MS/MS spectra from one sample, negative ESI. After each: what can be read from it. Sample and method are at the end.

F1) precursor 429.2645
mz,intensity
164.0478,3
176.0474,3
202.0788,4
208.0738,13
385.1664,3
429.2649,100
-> Likely formula C26H38O5 ([M-H]-, ion C26H37O5-). Class: Prenol lipids. A better scan would help confirm this. (p = 0.92).
Candidates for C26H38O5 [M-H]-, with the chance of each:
  protoaustinoid A, C=C1C2(C)CC3C4(C)CCC(O)C(C)(C)C4CCC3(C)C1(C(=O)OC)C(=O)C(C)C2=O 46%
  C=C1CC2C3(C)CCC(O)C(C)(C)C3CCC2(C)C2(C(=O)OC)C(=O)C(C)=C(O)C12C 8%
  COC(=O)C1=C(C)C(C)(CC=C(C)CCC=C(C)CCC2OC2(C)C)C(=O)C(C)=C1O 7%
  C=C1CCC(O)C(C)(C)C1CCC(C)=CCC1(C)C(=O)C(C)=C(O)C(C(=O)OC)=C1C 5%
  Simplicissin, COC(=O)C1=C(C)C2(C)CC3(OC2=C(C)C1=O)C(C)CCC1C(C)(C)C(O)CCC13C 4%
  not listed 30%
Fragment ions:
  429.2649 = C26H37O5- (precursor)
  208.0738 = C11H12O4-•
  176.0474 = C10H8O3-•
  164.0478 = C9H8O3-•

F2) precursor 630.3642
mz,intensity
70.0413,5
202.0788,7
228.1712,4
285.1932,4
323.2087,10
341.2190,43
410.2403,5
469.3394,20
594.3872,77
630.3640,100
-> Ion formula probably C30H53ClN5O7-. (p = 0.71).
Candidates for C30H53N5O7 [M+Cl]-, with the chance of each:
  emericellamide C, CCCCCCCC1OC(=O)C(C)NC(=O)C(C)NC(=O)C(CC(C)C)NC(=O)C(C(C)C)NC(=O)CNC(=O)C1C 9%
  emericellamide D, CCCCCCC(C)C1CC(=O)NCC(=O)NC(C(C)C)C(=O)NC(CC(C)C)C(=O)NC(C)C(=O)NC(C)C(=O)O1 4%
  CCCCCCCC1OC(=O)C(CC(C)C)NC(=O)C(C(C)C)NC(=O)C(C)NC(=O)C(C)NC(=O)CNC(=O)C1C 4%
  not listed 83%
Fragment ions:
  630.3640 = C30H53ClN5O7- (precursor)
  594.3872 = C30H52N5O7- (HCl lost)
  469.3394 = C24H45N4O5-
  410.2403 = C19H32N5O5-
  341.2190 = C16H29N4O4-
  323.2087 = C16H27N4O3-
  285.1932 = C13H25N4O3-
  228.1712 = C11H22N3O2-

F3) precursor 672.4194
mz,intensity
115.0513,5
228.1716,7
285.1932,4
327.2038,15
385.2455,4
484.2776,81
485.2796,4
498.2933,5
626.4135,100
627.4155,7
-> Ion formula probably C32H58N5O10-. (p = 0.85).
Fragment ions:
  626.4135 = C31H56N5O8- (CH2O2 lost)
  498.2933 = C23H40N5O7-
  484.2776 = C22H38N5O7-
  327.2038 = C15H27N4O4-
  285.1932 = C13H25N4O3-
  228.1716 = C11H22N3O2-
  115.0513 = C4H7N2O2-

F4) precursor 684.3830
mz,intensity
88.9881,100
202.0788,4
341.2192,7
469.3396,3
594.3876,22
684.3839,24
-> No confident match or formula.

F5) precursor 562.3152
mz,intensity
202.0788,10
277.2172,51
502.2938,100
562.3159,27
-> Probably LPC 18:3, C26H48NO7P, as [M+HCOO]-. (p = 0.72).
Fragment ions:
  562.3159 = C27H49NO9P- (precursor)
  502.2938 = C25H45NO7P- (C2H4O2 lost)
  277.2172 = C18H29O2-

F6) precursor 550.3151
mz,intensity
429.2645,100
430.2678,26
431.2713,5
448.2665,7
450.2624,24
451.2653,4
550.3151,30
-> Tentatively the lipid LPC 17:2 (C25H48NO7P, [M+HCOO]-). A better scan would help confirm this. (p = 0.51).
Fragment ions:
  550.3151 = C26H49NO9P- (precursor)
  450.2624 = C21H41NO7P-
  429.2645 = C22H40NO5P-•

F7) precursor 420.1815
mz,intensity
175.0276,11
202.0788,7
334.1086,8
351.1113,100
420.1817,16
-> Likely formula C25H27NO5 ([M-H]-, ion C25H26NO5-). (p = 0.88).
Fragment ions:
  420.1817 = C25H26NO5- (precursor)
  351.1113 = C20H17NO5-•
  334.1086 = C20H16NO4- (C5H10O lost)
  175.0276 = C9H5NO3-•

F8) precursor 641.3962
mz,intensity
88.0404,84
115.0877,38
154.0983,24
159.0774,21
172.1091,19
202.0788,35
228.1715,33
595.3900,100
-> Ion formula C31H54N5O9-; adduct and structure open. Class: Peptidomimetics. What was isolated is the M+1 isotope of that ion. (p = 0.98).

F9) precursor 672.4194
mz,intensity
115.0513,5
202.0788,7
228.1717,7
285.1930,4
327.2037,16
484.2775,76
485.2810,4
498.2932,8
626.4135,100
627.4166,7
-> Ion formula probably C32H58N5O10-. (p = 0.85).
Fragment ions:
  626.4135 = C31H56N5O8- (CH2O2 lost)
  498.2932 = C23H40N5O7-
  484.2775 = C22H38N5O7-
  327.2037 = C15H27N4O4-
  228.1717 = C11H22N3O2-
  115.0513 = C4H7N2O2-

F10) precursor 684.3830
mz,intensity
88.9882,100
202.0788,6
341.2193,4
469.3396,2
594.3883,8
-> Unknown.

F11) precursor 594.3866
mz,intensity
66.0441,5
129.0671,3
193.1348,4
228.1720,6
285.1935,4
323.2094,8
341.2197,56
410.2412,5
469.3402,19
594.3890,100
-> Tentatively CCCCCCC(C)C1OC(=O)CNC(=O)C(C)NC(=O)C(CC(C)C)NC(=O)C(C(C)C)NC(=O)CNC(=O)C1C or a related isomer (C30H53N5O7, [M-H]-). Class: Peptidomimetics. (p = 0.51).
Candidates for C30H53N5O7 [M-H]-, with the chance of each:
  emericellamide C, CCCCCCCC1OC(=O)C(C)NC(=O)C(C)NC(=O)C(CC(C)C)NC(=O)C(C(C)C)NC(=O)CNC(=O)C1C 30%
  CCCCCCC(C)C1OC(=O)CNC(=O)C(C)NC(=O)C(CC(C)C)NC(=O)C(C(C)C)NC(=O)CNC(=O)C1C 7%
  emericellamide D, CCCCCCC(C)C1CC(=O)NCC(=O)NC(C(C)C)C(=O)NC(CC(C)C)C(=O)NC(C)C(=O)NC(C)C(=O)O1 6%
  CCCCCC(C)C1OC(=O)C(C)NC(=O)C(C)NC(=O)C(CC(C)C)NC(=O)C(C(C)C)NC(=O)CNC(=O)C1C (in silico) 3%
  not listed 54%
Fragment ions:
  594.3890 = C30H52N5O7- (precursor)
  469.3402 = C24H45N4O5-
  410.2412 = C19H32N5O5-
  341.2197 = C16H29N4O4-
  323.2094 = C16H27N4O3-
  285.1935 = C13H25N4O3-
  228.1720 = C11H22N3O2-
  193.1348 = C11H17N2O-
  129.0671 = C5H9N2O2-

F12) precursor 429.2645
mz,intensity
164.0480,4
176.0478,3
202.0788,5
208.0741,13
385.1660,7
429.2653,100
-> Likely formula C26H38O5 ([M-H]-, ion C26H37O5-). Class: Prenol lipids. A better scan would help confirm this. (p = 0.92).
Candidates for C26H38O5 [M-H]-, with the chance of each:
  protoaustinoid A, C=C1C2(C)CC3C4(C)CCC(O)C(C)(C)C4CCC3(C)C1(C(=O)OC)C(=O)C(C)C2=O 46%
  C=C1CC2C3(C)CCC(O)C(C)(C)C3CCC2(C)C2(C(=O)OC)C(=O)C(C)=C(O)C12C 8%
  COC(=O)C1=C(C)C(C)(CC=C(C)CCC=C(C)CCC2OC2(C)C)C(=O)C(C)=C1O 7%
  C=C1CCC(O)C(C)(C)C1CCC(C)=CCC1(C)C(=O)C(C)=C(O)C(C(=O)OC)=C1C 5%
  Simplicissin, COC(=O)C1=C(C)C2(C)CC3(OC2=C(C)C1=O)C(C)CCC1C(C)(C)C(O)CCC13C 4%
  not listed 30%
Fragment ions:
  429.2653 = C26H37O5- (precursor)
  208.0741 = C11H12O4-•
  176.0478 = C10H8O3-•
  164.0480 = C9H8O3-•

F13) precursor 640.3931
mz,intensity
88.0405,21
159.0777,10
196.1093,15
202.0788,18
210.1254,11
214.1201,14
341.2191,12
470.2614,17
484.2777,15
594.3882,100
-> Ion formula C31H54N5O9-; adduct and structure open. Class: Peptidomimetics. A better scan would help confirm this. (p = 0.98).
Fragment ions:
  594.3882 = C30H52N5O7- (CH2O2 lost)
  484.2777 = C22H38N5O7-
  470.2614 = C21H36N5O7-
  214.1201 = C9H16N3O3-
  210.1254 = C10H16N3O2-
  196.1093 = C9H14N3O2-
  159.0777 = C6H11N2O3-
  88.0405 = C3H6NO2-

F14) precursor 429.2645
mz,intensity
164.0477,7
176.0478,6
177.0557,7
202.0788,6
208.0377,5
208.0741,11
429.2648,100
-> Likely formula C26H38O5 ([M-H]-, ion C26H37O5-). Class: Prenol lipids. (p = 0.84).
Candidates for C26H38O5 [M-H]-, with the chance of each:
  COC(=O)C1=C(C)C(C)(CC=C(C)CCC=C(C)CCC2OC2(C)C)C(=O)C(C)=C1O 25%
  C=C1CCC(O)C(C)(C)C1CCC(C)=CCC1(C)C(=O)C(C)=C(O)C(C(=O)OC)=C1C 23%
  Simplicissin, COC(=O)C1=C(C)C2(C)CC3(OC2=C(C)C1=O)C(C)CCC1C(C)(C)C(O)CCC13C 5%
  COC(=O)C1=C(O)C(C)(CC=C(C)CCC=C(C)CCC2OC2(C)C)C(=O)C(C)=C1C 4%
  not listed 43%
Fragment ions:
  429.2648 = C26H37O5- (precursor)
  208.0741 = C11H12O4-•
  208.0377 = C10H8O5-•
  177.0557 = C10H9O3-
  176.0478 = C10H8O3-•
  164.0477 = C9H8O3-•

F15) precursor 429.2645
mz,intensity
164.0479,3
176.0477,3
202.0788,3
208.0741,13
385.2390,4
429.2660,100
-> Likely formula C26H38O5 ([M-H]-, ion C26H37O5-). Class: Prenol lipids. A better scan would help confirm this. (p = 0.92).
Candidates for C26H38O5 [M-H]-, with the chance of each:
  protoaustinoid A, C=C1C2(C)CC3C4(C)CCC(O)C(C)(C)C4CCC3(C)C1(C(=O)OC)C(=O)C(C)C2=O 46%
  C=C1CC2C3(C)CCC(O)C(C)(C)C3CCC2(C)C2(C(=O)OC)C(=O)C(C)=C(O)C12C 8%
  COC(=O)C1=C(C)C(C)(CC=C(C)CCC=C(C)CCC2OC2(C)C)C(=O)C(C)=C1O 7%
  C=C1CCC(O)C(C)(C)C1CCC(C)=CCC1(C)C(=O)C(C)=C(O)C(C(=O)OC)=C1C 5%
  Simplicissin, COC(=O)C1=C(C)C2(C)CC3(OC2=C(C)C1=O)C(C)CCC1C(C)(C)C(O)CCC13C 4%
  not listed 30%
Fragment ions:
  429.2660 = C26H37O5- (precursor)
  385.2390 = C24H33O4- (C2H4O lost)
  208.0741 = C11H12O4-•
  176.0477 = C10H8O3-•
  164.0479 = C9H8O3-•
